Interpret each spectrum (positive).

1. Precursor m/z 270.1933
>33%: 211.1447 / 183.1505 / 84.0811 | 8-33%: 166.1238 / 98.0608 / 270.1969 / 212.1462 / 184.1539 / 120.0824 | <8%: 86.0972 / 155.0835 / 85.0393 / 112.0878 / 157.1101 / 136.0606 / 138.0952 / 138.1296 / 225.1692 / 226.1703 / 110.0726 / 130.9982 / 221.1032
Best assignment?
Ion formula probably C12H24N5O2+. A better scan would help confirm this. Estimated probability 0.73. Retention 1.6 min.
Structure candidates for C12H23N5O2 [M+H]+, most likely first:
  cyclo(L-Leu-Arg), CC(C)CC1NC(=O)C(CCCNC(=N)N)NC1=O: 0.24
  CCC(C)C1NC(=O)C(CCCNC(=N)N)NC1=O (in silico): 0.03
  other: 0.73
Peak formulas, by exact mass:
  m/z 84.0811 C5H10N+
  m/z 85.0393 C3H5N2O+
  m/z 86.0972 C5H12N+
  m/z 98.0608 C5H8NO+
  m/z 112.0878 C5H10N3+
  m/z 211.1447 C11H19N2O2+

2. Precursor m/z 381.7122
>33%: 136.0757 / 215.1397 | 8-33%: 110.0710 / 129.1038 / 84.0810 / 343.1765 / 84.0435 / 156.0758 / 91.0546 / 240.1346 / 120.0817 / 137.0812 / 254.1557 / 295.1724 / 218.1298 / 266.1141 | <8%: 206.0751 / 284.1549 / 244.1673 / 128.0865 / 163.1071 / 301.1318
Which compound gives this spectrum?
Small ions: 163.1071 C6H15N2O3+, 156.0758 C6H10N3O2+, 120.0817 C8H10N+, 110.0710 C5H8N3+, 91.0546 C7H7+, 84.0810 C5H10N+, 84.0435 C4H6NO+. No confident formula. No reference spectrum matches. Retention 1.6 min.

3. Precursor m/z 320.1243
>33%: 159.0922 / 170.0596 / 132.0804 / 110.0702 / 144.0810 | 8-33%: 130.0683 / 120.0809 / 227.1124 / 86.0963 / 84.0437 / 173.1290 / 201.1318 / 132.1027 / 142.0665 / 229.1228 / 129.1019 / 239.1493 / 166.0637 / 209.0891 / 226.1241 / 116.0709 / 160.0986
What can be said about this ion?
Likely formula C15H17N3O5 ([M+H]+, ion C15H18N3O5+). Retention 1.6 min.

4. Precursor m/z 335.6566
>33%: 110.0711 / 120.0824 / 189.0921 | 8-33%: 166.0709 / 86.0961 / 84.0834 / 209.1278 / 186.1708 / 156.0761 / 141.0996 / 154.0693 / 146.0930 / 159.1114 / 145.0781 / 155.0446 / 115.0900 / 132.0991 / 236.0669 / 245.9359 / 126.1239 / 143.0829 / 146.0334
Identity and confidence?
Small ions: 110.0711 C5H8N3+, 86.0961 C5H12N+. No confident formula. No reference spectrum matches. Retention 1.7 min.

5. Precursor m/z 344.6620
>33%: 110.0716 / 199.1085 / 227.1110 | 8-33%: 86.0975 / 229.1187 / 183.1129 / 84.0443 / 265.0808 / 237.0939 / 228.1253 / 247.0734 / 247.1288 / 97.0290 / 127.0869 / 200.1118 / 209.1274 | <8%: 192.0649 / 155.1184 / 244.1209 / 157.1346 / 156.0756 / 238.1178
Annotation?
Small ions: 127.0869 C6H11N2O+, 97.0290 C5H5O2+, 84.0443 C4H6NO+. No confident formula. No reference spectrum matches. Retention 1.7 min.

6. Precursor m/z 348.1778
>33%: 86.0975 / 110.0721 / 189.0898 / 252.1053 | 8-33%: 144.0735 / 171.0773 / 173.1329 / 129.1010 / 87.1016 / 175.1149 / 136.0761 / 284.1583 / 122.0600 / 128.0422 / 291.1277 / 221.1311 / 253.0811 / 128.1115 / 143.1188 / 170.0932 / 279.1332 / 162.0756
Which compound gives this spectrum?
Ion formula probably C14H26N3O7+. A better scan would help confirm this. Retention 1.7 min.

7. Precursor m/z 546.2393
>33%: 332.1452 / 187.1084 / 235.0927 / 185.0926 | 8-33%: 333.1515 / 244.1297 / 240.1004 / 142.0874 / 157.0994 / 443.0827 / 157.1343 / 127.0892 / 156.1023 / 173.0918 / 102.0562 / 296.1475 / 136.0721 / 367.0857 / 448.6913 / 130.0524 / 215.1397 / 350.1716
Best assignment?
Ion formula probably C22H36N5O11+. A better scan would help confirm this. Estimated probability 0.78. Retention 1.7 min.
Peak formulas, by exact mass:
  m/z 136.0721 C3H10N3O3+
  m/z 156.1023 C8H14NO2+
  m/z 157.1343 C8H17N2O+
  m/z 173.0918 C7H13N2O3+
  m/z 185.0926 C8H13N2O3+
  m/z 187.1084 C8H15N2O3+
  m/z 215.1397 C10H19N2O3+
  m/z 235.0927 C8H15N2O6+
  m/z 244.1297 C10H18N3O4+
  m/z 332.1452 C13H22N3O7+
  m/z 350.1716 C17H24N3O5+
  m/z 367.0857 C11H17N3O11+•

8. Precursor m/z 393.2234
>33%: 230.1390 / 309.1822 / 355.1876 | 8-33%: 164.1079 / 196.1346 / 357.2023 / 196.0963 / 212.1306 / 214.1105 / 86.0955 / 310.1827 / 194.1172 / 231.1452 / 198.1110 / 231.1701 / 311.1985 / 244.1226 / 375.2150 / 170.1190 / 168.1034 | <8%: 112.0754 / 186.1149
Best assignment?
Ion formula probably C17H33N2O8+. A better scan would help confirm this. Estimated probability 0.78. Retention 1.7 min.
Peak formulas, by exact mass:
  m/z 86.0955 C5H12N+
  m/z 112.0754 C6H10NO+
  m/z 164.1079 C10H14NO+
  m/z 194.1172 C11H16NO2+
  m/z 196.0963 C10H14NO3+
  m/z 212.1306 C14H16N2+•
  m/z 214.1105 C13H14N2O+•
  m/z 230.1390 C11H20NO4+
  m/z 231.1701 C11H23N2O3+
  m/z 309.1822 C16H25N2O4+
  m/z 357.2023 C17H29N2O6+

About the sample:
Organism or sample type: Prevotella veroralis
Acquired on: maXis
Strain: Prevotella veroralis F0319
Method: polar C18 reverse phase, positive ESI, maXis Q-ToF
Extract: methanol
Material: bacterial culture
Time: 72 h anaerobic incubation
Medium: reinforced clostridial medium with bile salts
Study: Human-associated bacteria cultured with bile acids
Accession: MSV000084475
